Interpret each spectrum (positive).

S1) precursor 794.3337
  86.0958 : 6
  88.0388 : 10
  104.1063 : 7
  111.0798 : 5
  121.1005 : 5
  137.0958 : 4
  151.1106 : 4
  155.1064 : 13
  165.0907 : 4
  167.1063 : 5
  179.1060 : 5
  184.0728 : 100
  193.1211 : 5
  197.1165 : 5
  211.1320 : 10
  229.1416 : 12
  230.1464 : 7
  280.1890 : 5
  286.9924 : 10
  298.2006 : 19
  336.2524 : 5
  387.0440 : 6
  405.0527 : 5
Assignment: By mass alone: 155.1064 C9H15O2+, 121.1005 C9H13+, 104.1063 C5H14NO+, 88.0388 C3H6NO2+, 86.0958 C5H12N+. Formula: undetermined. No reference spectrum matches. Elutes at 7.4 min.

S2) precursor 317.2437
  198.1850 : 100 "C12H24NO+ loss of C4H9NO3"
Assignment: Tentatively 2-[2-(decanoylamino)ethyl-(2-hydroxyethyl)amino]acetic acid, CCCCCCCCCC(=O)NCCN(CCO)CC(=O)O (C16H32N2O4, [M+H]+). Likely class: Carboxylic acids and derivatives. Elutes at 6.1 min.
Candidates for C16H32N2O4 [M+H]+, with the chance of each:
2-[2-(decanoylamino)ethyl-(2-hydroxyethyl)amino]acetic acid, CCCCCCCCCC(=O)NCCN(CCO)CC(=O)O 57%
not listed 43%

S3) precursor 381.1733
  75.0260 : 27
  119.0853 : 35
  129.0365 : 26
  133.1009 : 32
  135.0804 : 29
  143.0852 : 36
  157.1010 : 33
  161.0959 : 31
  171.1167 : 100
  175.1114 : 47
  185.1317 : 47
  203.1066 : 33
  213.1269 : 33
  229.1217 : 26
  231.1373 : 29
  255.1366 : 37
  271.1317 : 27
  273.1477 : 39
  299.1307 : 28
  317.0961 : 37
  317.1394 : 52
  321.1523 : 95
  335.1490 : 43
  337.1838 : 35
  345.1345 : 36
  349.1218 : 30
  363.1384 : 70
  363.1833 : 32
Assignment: Neutral losses: C2H4O2 to 321.1523. By mass alone: 171.1167 C13H15+, 157.1010 C12H13+, 143.0852 C11H11+, 135.0804 C9H11O+, 133.1009 C10H13+, 119.0853 C9H11+. Formula: undetermined. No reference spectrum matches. Elutes at 4.9 min.

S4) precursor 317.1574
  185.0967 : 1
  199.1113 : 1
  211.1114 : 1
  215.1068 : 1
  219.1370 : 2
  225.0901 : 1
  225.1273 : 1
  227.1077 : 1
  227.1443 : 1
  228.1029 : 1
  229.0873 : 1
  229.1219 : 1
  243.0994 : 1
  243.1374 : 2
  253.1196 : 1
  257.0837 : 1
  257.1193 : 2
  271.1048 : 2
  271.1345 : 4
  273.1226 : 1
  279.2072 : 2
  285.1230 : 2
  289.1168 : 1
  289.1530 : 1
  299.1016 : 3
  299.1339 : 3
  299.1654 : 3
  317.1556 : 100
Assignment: Likely calcium adduct ion: CaC13H29N2O2S+. Elutes at 3.6 min.

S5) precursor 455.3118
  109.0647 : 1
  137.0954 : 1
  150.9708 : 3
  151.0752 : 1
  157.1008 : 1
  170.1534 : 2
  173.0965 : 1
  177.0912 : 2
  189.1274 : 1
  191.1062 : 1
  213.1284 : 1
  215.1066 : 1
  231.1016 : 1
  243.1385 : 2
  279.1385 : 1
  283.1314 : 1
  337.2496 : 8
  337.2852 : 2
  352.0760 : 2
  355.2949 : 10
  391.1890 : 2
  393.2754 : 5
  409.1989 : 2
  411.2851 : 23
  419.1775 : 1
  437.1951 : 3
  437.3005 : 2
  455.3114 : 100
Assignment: By mass alone: 170.1534 C10H20NO+, 157.1008 C12H13+, 151.0752 C9H11O2+, 137.0954 C9H13O+, 109.0647 C7H9O+. Formula: undetermined. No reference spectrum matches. Elutes at 5.1 min.

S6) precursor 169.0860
  58.9290 : 5
  60.0855 : 3
  95.0849 : 5 "C7H11+ loss of C2H2O3"
  109.0279 : 8 "C6H5O2+ loss of C3H8O"
  109.0645 : 21 "C7H9O+ loss of C2H4O2"
  109.1005 : 3
  111.0439 : 8 "C6H7O2+ loss of C3H6O"
  123.0799 : 20 "C8H11O+ loss of CH2O2"
  125.0592 : 5 "C7H9O2+ loss of C2H4O"
  127.0749 : 14 "C7H11O2+ loss of C2H2O"
  141.0548 : 22 "C7H9O3+ loss of C2H4"
  141.0702 : 4
  141.0904 : 8 "C8H13O2+ loss of CO"
  151.0753 : 21 "C9H11O2+ loss of H2O"
  151.1111 : 6
  154.0778 : 4
  169.0857 : 100 "C9H13O3+ (precursor)"
Assignment: Likely formula C9H12O3 ([M+H]+, ion C9H13O3+). Elutes at 14.8 min.
Candidates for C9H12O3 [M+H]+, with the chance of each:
3-methyl-2-(3-oxobutyl)-2H-furan-5-one, CC(=O)CCC1OC(=O)C=C1C 11%
3,5-dimethyl-5-(2-oxopropyl)furan-2-one, CC(=O)CC1(C)C=C(C)C(=O)O1 4%
8-oxaspiro[4.5]decane-7,9-dione, O=C1CC2(CCCC2)CC(=O)O1 3%
not listed 82%

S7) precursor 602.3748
  89.0594 : 11 "C4H9O2+"
  133.0858 : 9 "C6H13O3+"
  184.0741 : 6 "C12H10NO+"
  215.1273 : 100 "C11H19O4+"
  259.1535 : 24 "C13H23O5+"
  303.1797 : 19 "C15H27O6+"
  347.2061 : 6
  440.3089 : 4
  542.2244 : 4
  556.2413 : 5
  584.3589 : 11
  602.3719 : 31 "C27H56NO13+ (precursor)"
Assignment: Likely formula C27H52O13 ([M+NH4]+, ion C27H56NO13+). Elutes at 6.0 min.
Candidates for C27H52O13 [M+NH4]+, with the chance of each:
O=C(O)CCCCCCCC(=O)OCCOCCOCCOCCOCCOCCOCCOCCOCCO (in silico) 15%
C#CCOCCOCCOCCOCCOCCOCCOCCOCCOCCOCCOCCOCCO 11%
not listed 74%

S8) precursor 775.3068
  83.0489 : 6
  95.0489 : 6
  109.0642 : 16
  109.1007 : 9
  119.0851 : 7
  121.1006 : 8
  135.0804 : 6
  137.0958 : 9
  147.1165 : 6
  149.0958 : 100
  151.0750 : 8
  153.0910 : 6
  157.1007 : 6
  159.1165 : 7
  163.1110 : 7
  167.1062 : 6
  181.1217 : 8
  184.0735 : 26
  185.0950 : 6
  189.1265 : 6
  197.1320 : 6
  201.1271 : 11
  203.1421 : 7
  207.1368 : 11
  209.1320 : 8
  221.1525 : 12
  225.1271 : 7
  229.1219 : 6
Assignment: By mass alone: 167.1062 C10H15O2+, 163.1110 C11H15O+, 159.1165 C12H15+, 157.1007 C12H13+, 151.0750 C9H11O2+, 149.0958 C10H13O+, 147.1165 C11H15+, 137.0958 C9H13O+, 135.0804 C9H11O+, 121.1006 C9H13+, 119.0851 C9H11+, 109.1007 C8H13+, 109.0642 C7H9O+, 95.0489 C6H7O+, 83.0489 C5H7O+. Formula: undetermined. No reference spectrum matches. Elutes at 9.6 min.

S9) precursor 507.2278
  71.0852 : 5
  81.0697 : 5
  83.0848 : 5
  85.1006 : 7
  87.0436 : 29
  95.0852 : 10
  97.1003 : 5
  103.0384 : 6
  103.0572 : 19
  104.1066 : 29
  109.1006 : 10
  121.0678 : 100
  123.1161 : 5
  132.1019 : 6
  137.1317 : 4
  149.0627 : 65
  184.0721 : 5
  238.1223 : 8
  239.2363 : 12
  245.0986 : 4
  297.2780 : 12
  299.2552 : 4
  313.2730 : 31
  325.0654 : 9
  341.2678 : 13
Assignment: The ion is C32H31N2O4+. A better scan would help confirm this. Some main peaks are unassigned, so the spectrum may be mixed. Elutes at 9.2 min.

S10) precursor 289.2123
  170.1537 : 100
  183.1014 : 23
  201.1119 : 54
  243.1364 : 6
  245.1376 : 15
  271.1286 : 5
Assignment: By mass alone: 170.1537 C10H20NO+. Candidate ion formulas, none certain: C14H29N2O4+ (51% of fragment height). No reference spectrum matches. Elutes at 4.6 min.

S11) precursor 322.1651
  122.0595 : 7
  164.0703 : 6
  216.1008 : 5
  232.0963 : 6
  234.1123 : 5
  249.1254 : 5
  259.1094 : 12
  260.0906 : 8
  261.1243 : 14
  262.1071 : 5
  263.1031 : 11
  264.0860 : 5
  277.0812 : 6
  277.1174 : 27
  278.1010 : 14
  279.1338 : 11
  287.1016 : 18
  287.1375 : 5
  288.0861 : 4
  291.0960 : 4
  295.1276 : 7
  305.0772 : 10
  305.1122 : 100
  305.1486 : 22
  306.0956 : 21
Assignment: Tentative composition C17H24NO5+. The call may need more than this one scan. Some main peaks are unassigned, so the spectrum may be mixed. Elutes at 1.7 min.

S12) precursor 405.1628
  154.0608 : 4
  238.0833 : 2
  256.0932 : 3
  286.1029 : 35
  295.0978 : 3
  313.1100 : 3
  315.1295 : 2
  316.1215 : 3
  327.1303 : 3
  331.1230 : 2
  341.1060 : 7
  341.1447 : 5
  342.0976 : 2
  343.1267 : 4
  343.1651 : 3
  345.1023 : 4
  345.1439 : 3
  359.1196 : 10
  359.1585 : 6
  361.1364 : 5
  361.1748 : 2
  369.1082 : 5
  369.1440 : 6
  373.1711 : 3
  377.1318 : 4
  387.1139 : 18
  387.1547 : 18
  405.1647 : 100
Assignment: Neutral losses: C2H6O to 359.1196, CH2O2 + H2O to 341.1447. By mass alone: 154.0608 C6H8N3O2+. Formula: undetermined. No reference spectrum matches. Elutes at 2.6 min.

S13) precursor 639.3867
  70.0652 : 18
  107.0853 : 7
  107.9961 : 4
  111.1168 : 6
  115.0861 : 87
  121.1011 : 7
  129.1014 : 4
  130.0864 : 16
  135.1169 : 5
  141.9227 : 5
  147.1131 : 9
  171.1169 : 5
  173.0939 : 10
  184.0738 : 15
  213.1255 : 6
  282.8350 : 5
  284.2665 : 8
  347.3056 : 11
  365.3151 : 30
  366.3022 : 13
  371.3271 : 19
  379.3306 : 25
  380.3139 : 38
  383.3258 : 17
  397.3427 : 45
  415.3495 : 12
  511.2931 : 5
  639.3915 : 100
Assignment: By mass alone: 135.1169 C10H15+, 121.1011 C9H13+, 115.0861 C5H11N2O+, 111.1168 C8H15+, 107.0853 C8H11+, 70.0652 C4H8N+. Commonly read as 70.0652 (proline immonium), though other structures fit. Formula: undetermined. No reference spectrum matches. Elutes at 10.4 min.

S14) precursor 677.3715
  53.9351 : 1
  63.9169 : 1
  95.0848 : 1 "C7H11+"
  104.1065 : 1
  107.0855 : 1 "C8H11+"
  121.1005 : 1 "C9H13+"
  122.0616 : 1
  131.9313 : 1
  132.1003 : 1
  135.0796 : 1 "C9H11O+"
  162.9759 : 1
  173.1312 : 1 "C13H17+"
  184.0731 : 4 "C9H12O4+•"
  195.0020 : 1
  198.1109 : 1
  199.1135 : 1
  201.1267 : 1 "C14H17O+"
  207.1372 : 1 "C13H19O2+"
  243.2924 : 1
  287.6914 : 1
  347.0918 : 2
  513.2781 : 1
  515.3170 : 15 "C25H48NaO9+ loss of C6H10O5"
  516.3245 : 3
  610.4799 : 1
  660.0981 : 1
  677.3685 : 100 "C31H58NaO14+ (precursor)"
Assignment: Tentative composition C31H58NaO14+. Elutes at 9.2 min.

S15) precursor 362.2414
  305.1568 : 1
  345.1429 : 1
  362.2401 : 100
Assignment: The ion is C18H33N3NaO3+. Another ion of the same compound would help confirm this. Elutes at 3.4 min.

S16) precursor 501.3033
  57.0698 : 6 "C4H9+"
  69.0695 : 7 "C5H9+"
  71.0852 : 7 "C5H11+"
  81.0693 : 5 "C6H9+"
  85.1007 : 6 "C6H13+"
  89.0593 : 30 "C4H9O2+"
  95.0850 : 6 "C7H11+"
  109.1001 : 7 "C8H13+"
  121.1001 : 7 "C9H13+"
  124.9994 : 28
  133.0855 : 38 "C6H13O3+"
  133.1006 : 6 "C10H13+"
  159.1159 : 5 "C12H15+"
  169.0257 : 28
  173.1314 : 5 "C13H17+"
  201.1233 : 5 "C9H17N2O3+"
  213.0516 : 10 "C9H5N6O+"
  231.1334 : 18 "C10H19N2O4+"
  291.1187 : 6 "C11H19N2O7+"
  319.1087 : 22
  319.1367 : 10 "C12H21N3O7+•"
  325.1757 : 18 "C16H25N2O5+ loss of C6H16N4O2"
  367.2585 : 6
  368.3144 : 26
  411.2484 : 30
  415.2079 : 100
  437.2630 : 8
  483.2711 : 7
Assignment: Tentative composition C22H41N6O7+. The call may need more than this one scan. Elutes at 9.8 min.

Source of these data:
Source given for the study: environmental samples
Instrument: LTQ Orbitrap Elite
Extract: PPL solid-phase extraction
Latitude and longitude as deposited: 32.87 N, 117.26 W
Method: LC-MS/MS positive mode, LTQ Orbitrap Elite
Material: seawater or river water
Setting: surf zone
Project: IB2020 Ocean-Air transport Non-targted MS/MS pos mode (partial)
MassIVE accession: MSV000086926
